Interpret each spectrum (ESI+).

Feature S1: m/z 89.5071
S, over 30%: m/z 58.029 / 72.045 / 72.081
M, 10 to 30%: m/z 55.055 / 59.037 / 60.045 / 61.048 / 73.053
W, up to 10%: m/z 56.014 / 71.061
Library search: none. No formula scored well. RT 1131 s.

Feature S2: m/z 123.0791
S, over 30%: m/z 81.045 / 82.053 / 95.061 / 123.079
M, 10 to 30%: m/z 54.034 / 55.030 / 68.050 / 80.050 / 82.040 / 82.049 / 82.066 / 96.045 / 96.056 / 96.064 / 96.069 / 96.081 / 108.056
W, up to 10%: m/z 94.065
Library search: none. No formula scored well. Precursor loses HCN to 96.069. By mass alone: 108.056 C5H6N3+, 96.056 C4H6N3+, 95.061 C5H7N2+, 94.065 C6H8N+, 82.066 C5H8N+, 82.040 C3H4N3+, 81.045 C4H5N2+, 80.050 C5H6N+, 68.050 C4H6N+, 55.030 C2H3N2+, 54.034 C3H4N+. RT 1144 s.

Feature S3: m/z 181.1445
S, over 30%: m/z 71.061 [C3H7N2+] / 98.072 [C4H8N3+ loss of C5H9N] / 116.972 / 122.071 [C6H8N3+ loss of C3H9N] / 123.092 [C7H11N2+ loss of C2H6N2] / 138.103 [C7H12N3+ loss of C2H5N] / 139.074 / 139.098 [C6H11N4+ loss of C3H6] / 139.988 / 140.082 / 164.118 [C9H14N3+ loss of NH3] / 181.145 [C9H17N4+ precursor]
M, 10 to 30%: m/z 85.077 [C4H9N2+ loss of C5H8N2] / 97.076 [C5H9N2+ loss of C4H8N2] / 99.056 / 110.072 [C5H8N3+ loss of C4H9N] / 139.061 / 151.098 [C7H11N4+ loss of C2H6]
Ion formula probably C9H17N4+. Confidence 0.68. RT 1138 s.

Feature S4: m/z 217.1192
S, over 30%: m/z 175.098 [C9H11N4+ loss of CH2N2] / 176.093 [C8H10N5+ loss of C2H3N] / 217.119 [C10H13N6+ precursor]
M, 10 to 30%: m/z 134.071 [C7H8N3+ loss of C3H5N3] / 135.067 [C6H7N4+ loss of C4H6N2] / 149.082 [C7H9N4+ loss of C3H4N2] / 177.101 [C8H11N5+•] / 200.093 [C10H10N5+ loss of NH3]
W, up to 10%: m/z 81.045 [C4H5N2+] / 86.084 / 110.072 [C5H8N3+] / 111.079 / 136.074 [C6H8N4+•] / 137.082 [C6H9N4+ loss of C4H4N2] / 148.087 [C8H10N3+ loss of C2H3N3] / 151.098 [C7H11N4+ loss of C3H2N2] / 174.077 [C8H8N5+ loss of C2H5N] / 190.109 [C9H12N5+ loss of HCN]
Ion formula probably C10H13N6+. Confidence 0.77. RT 1134 s.

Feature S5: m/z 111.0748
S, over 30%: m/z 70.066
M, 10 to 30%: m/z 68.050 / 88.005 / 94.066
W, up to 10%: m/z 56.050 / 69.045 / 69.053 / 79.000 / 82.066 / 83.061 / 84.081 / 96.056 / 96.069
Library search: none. No formula scored well. RT 1136 s.

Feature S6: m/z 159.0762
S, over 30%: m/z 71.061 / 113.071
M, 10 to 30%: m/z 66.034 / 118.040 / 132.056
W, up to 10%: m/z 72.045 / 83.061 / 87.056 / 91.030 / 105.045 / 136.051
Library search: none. Ranked ion formulas (unconfirmed): C6H11N2O3+ (score 0.87, explains 73%). If right, neutral C6H10N2O3, [M+H]+. Assuming C6H11N2O3+: fragment formulas: 113.071 C5H9N2O+, 87.056 C3H7N2O+, 72.045 C3H6NO+, 71.061 C3H7N2+, 66.034 C4H4N+. Precursor loses CH2O2 to 113.071. RT 1135 s.

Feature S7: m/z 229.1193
S, over 30%: m/z 147.067 [C7H7N4+ loss of C4H6N2] / 188.093 [C9H10N5+ loss of C2H3N] / 229.119 [C11H13N6+ precursor]
M, 10 to 30%: m/z 110.072 [C5H8N3+] / 161.082 [C8H9N4+ loss of C3H4N2] / 187.098 [C10H11N4+ loss of CH2N2] / 189.101 [C9H11N5+•] / 202.108 [C10H12N5+ loss of HCN]
W, up to 10%: m/z 106.040 [C5H4N3+] / 120.056 [C6H6N3+] / 122.071 [C6H8N3+] / 134.071 [C7H8N3+ loss of C4H5N3] / 146.071 [C8H8N3+ loss of C3H5N3] / 148.074 / 149.082 [C7H9N4+ loss of C4H4N2] / 163.098 [C8H11N4+ loss of C3H2N2] / 186.077 [C9H8N5+ loss of C2H5N] / 212.093 [C11H10N5+ loss of NH3]
Ion formula probably C11H13N6+. Confidence 0.57. RT 1132 s.

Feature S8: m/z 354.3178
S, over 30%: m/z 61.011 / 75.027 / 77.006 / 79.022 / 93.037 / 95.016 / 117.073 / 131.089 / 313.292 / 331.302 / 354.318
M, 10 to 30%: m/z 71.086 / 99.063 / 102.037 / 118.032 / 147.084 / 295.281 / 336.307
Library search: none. No formula scored well. By mass alone: 71.086 C5H11+. RT 1130 s.

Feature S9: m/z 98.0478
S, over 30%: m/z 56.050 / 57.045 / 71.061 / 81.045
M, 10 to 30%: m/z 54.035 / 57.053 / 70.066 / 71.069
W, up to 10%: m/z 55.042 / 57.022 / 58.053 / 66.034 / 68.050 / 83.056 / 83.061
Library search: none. No formula scored well. By mass alone: 81.045 C4H5N2+, 57.045 C2H5N2+, 56.050 C3H6N+, 54.035 C3H4N+. RT 1143 s.

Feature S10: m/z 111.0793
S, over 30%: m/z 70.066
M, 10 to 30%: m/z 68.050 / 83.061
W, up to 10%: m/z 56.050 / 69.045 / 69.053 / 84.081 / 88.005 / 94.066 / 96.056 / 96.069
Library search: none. No formula scored well. By mass alone: 83.061 C4H7N2+, 70.066 C4H8N+, 69.045 C3H5N2+, 68.050 C4H6N+, 56.050 C3H6N+. RT 1143 s.

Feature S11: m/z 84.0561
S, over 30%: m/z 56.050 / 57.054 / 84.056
Ion C3H6N3+, likely [M+H]+ of C3H5N3; structure open. RT 1131 s.

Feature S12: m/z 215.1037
S, over 30%: m/z 173.082 [C9H9N4+ loss of CH2N2] / 174.077 [C8H8N5+ loss of C2H3N] / 215.104 [C10H11N6+ precursor]
M, 10 to 30%: m/z 133.064 [C7H7N3+•] / 147.067 [C7H7N4+ loss of C3H4N2] / 174.090 [C9H10N4+•] / 175.085 [C8H9N5+•] / 188.093 [C9H10N5+ loss of HCN]
W, up to 10%: m/z 110.071 [C5H8N3+] / 120.056 [C6H6N3+ loss of C4H5N3] / 132.055 [C7H6N3+ loss of C3H5N3] / 133.051 [C6H5N4+ loss of C4H6N2] / 136.074 [C6H8N4+•] / 149.082 [C7H9N4+ loss of C3H2N2] / 159.066 [C8H7N4+ loss of C2H4N2] / 161.082 [C8H9N4+ loss of C2H2N2] / 192.019 / 198.077 [C10H8N5+ loss of NH3]
Ion formula probably C10H11N6+. The call may need more than this one scan. Confidence 0.84. RT 1136 s.

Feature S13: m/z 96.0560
S, over 30%: m/z 54.034 [C3H4N+ loss of CH2N2] / 55.030 [C2H3N2+ loss of C2H3N] / 69.045 [C3H5N2+ loss of HCN] / 81.045 / 96.056 [C4H6N3+ precursor]
M, 10 to 30%: m/z 55.042 / 68.050
W, up to 10%: m/z 53.939 / 55.038 / 56.050 [C3H6N+ loss of CN2] / 66.937 / 67.030 [C3H3N2+ loss of CH3N] / 69.053 / 76.997 / 79.055 / 81.058
Ion formula probably C4H6N3+. Confidence 0.70. RT 1133 s.
Chance of each structure for C4H5N3 [M+H]+: 2-aminopyrimidine, Nc1ncccn1 (14%); none of these (86%)

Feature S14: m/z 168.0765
S, over 30%: m/z 59.061 [C2H7N2+] / 81.045 [C4H5N2+ loss of C3H5NO2] / 99.056 [C4H7N2O+ loss of C3H3NO] / 109.076 [C6H9N2+ loss of CHNO2] / 122.071 [C6H8N3+ loss of CH2O2] / 126.086
M, 10 to 30%: m/z 97.077 [C5H9N2+ loss of C2HNO2] / 98.072 [C4H8N3+ loss of C3H2O2] / 111.092 / 113.071 [C5H9N2O+ loss of C2HNO] / 124.087 [C6H10N3+ loss of CO2] / 125.082 / 125.108 / 126.066 [C5H8N3O+ loss of C2H2O] / 126.103 / 140.082 [C6H10N3O+ loss of CO] / 151.106 / 168.077 [C7H10N3O2+ precursor]
Ion C7H10N3O2+, likely [M+H]+ of C7H9N3O2; structure open. Confidence 0.73. RT 1142 s.
Chance of each structure for C7H9N3O2 [M+H]+: 2-(4-amino-2-methylpyrimidin-5-yl)acetic acid, Cc1ncc(CC(=O)O)c(N)n1 (17%); Spinacine, O=C(O)C1Cc2[nH]cnc2CN1 (5%); none of these (78%)

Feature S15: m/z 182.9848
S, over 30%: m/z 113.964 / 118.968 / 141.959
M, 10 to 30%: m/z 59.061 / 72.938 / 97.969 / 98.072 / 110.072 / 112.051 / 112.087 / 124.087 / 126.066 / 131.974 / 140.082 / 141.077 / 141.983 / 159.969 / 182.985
Probably not a sample metabolite as such: iron adduct ion, FeC5H7N2O2+. Confidence 0.93. RT 1132 s.

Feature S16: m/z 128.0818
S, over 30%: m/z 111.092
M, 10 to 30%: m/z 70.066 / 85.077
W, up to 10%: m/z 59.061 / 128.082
Ion formula probably C5H10N3O+. Some main peaks are unassigned, so the spectrum may be mixed. RT 1137 s.

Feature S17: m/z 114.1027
S, over 30%: m/z 114.103 [C5H12N3+ precursor]
M, 10 to 30%: m/z 70.066 [C4H8N+ loss of CH4N2] / 72.081 [C4H10N+ loss of CH2N2] / 84.064 / 97.076 [C5H9N2+ loss of NH3]
W, up to 10%: m/z 54.035 [C3H4N+ loss of C2H8N2] / 55.038 / 55.055 [C4H7+ loss of CH5N3] / 56.050 [C3H6N+ loss of C2H6N2] / 60.056 / 71.061 [C3H7N2+ loss of C2H5N] / 72.064 / 73.048 / 74.048 / 82.049 / 83.061 [C4H7N2+ loss of CH5N] / 91.058 / 96.064
Ion formula C5H12N3+; adduct and structure open. Confidence 0.99. RT 1140 s.

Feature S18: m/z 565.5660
S, over 30%: m/z 282.279 [C18H36NO+] / 310.310 [C20H40NO+]
M, 10 to 30%: m/z 281.295 [C18H37N2+] / 299.305 [C18H39N2O+] / 309.326 [C20H41N2+] / 327.337 [C20H43N2O+] / 565.566 [C36H73N2O2+ precursor]
Likely N-[2-(hexadecanoylamino)ethyl]octadecanamide, CCCCCCCCCCCCCCCCCC(=O)NCCNC(=O)CCCCCCCCCCCCCCC or a close isomer (C36H72N2O2, [M+H]+). Confidence 0.73. RT 1136 s.
Chance of each structure for C36H72N2O2 [M+H]+: N-[2-(hexadecanoylamino)ethyl]octadecanamide, CCCCCCCCCCCCCCCCCC(=O)NCCNC(=O)CCCCCCCCCCCCCCC (73%); none of these (27%)

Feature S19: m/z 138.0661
S, over 30%: m/z 56.050 [C3H6N+ loss of C3H2N2O] / 95.061 [C5H7N2+ loss of HNCO] / 96.056 [C4H6N3+ loss of C2H2O] / 97.076 / 111.056 [C5H7N2O+ loss of HCN] / 121.076 / 138.066 [C6H8N3O+ precursor]
M, 10 to 30%: m/z 68.050 [C4H6N+ loss of C2H2N2O] / 69.045 [C3H5N2+ loss of C3H3NO] / 70.066 [C4H8N+ loss of C2N2O] / 80.050 [C5H6N+ loss of CH2N2O] / 81.045 [C4H5N2+ loss of C2H3NO] / 83.061 [C4H7N2+ loss of C2HNO] / 94.066 / 96.081 / 97.040 [C4H5N2O+ loss of C2H3N] / 110.072 [C5H8N3+ loss of CO] / 120.056 [C6H6N3+ loss of H2O]
Ion formula C6H8N3O+; adduct and structure open. Confidence 1.00. RT 1142 s.

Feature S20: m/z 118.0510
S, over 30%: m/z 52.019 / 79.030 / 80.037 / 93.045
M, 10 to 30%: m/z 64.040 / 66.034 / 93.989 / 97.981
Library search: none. No formula scored well. By mass alone: 66.034 C4H4N+, 52.019 C3H2N+. RT 1134 s.

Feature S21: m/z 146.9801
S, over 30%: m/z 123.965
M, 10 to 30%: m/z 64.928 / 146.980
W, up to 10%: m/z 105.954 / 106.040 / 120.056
Probably not a sample metabolite as such: magnesium adduct ion, MgC2H4N2O2Cl+. Confidence 0.69. RT 1143 s.

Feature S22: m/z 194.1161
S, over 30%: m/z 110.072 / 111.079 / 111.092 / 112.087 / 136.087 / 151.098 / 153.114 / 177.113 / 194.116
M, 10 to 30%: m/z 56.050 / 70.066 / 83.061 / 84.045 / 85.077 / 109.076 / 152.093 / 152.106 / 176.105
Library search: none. No formula scored well. Precursor loses H2O to 176.105, C2H2O to 152.106. By mass alone: 153.114 C7H13N4+, 152.093 C6H10N5+, 136.087 C7H10N3+, 85.077 C4H9N2+, 84.045 C4H6NO+, 70.066 C4H8N+, 56.050 C3H6N+. RT 1138 s.

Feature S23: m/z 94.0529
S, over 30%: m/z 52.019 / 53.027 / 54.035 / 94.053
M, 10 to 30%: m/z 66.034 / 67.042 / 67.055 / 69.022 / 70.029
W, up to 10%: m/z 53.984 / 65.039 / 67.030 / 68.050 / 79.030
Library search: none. No formula scored well. Precursor loses HCN to 67.042. By mass alone: 79.030 C4H3N2+, 67.030 C3H3N2+, 66.034 C4H4N+, 65.039 C5H5+, 54.035 C3H4N+, 52.019 C3H2N+. RT 1142 s.

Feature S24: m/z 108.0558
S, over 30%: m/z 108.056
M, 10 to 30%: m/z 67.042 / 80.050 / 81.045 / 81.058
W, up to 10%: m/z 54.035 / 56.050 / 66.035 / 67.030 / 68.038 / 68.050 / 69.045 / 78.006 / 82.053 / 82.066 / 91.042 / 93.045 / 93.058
Ion C5H6N3+, likely [M+H]+ of C5H5N3; structure open. RT 1142 s.

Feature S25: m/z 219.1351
S, over 30%: m/z 136.087 [C7H10N3+ loss of C3H5N3] / 178.109 [C8H12N5+ loss of C2H3N] / 219.135 [C10H15N6+ precursor]
M, 10 to 30%: m/z 110.072 [C5H8N3+] / 112.087 [C5H10N3+] / 137.082 [C6H9N4+ loss of C4H6N2] / 151.098 [C7H11N4+ loss of C3H4N2] / 161.082 [C8H9N4+ loss of C2H6N2] / 176.093 [C8H10N5+ loss of C2H5N] / 177.113 / 202.108
W, up to 10%: m/z 95.061 [C5H7N2+] / 98.072 [C4H8N3+] / 122.071 [C6H8N3+ loss of C4H7N3] / 135.066 [C6H7N4+ loss of C4H8N2] / 149.082 [C7H9N4+ loss of C3H6N2] / 160.087 [C9H10N3+ loss of CH5N3] / 192.124 [C9H14N5+ loss of HCN]
Ion formula probably C10H15N6+. Confidence 0.74. RT 1140 s.

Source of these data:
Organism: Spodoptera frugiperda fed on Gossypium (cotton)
MS platform: Q Exactive
Preparation in this study: C18 reversed-phase UPLC on a Thermo Q Exactive, positive polarity, data-dependent MS/MS.
Method: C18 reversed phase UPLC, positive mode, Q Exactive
Material: larval faeces
Title: Massive Cotton pos gutcontent faeces
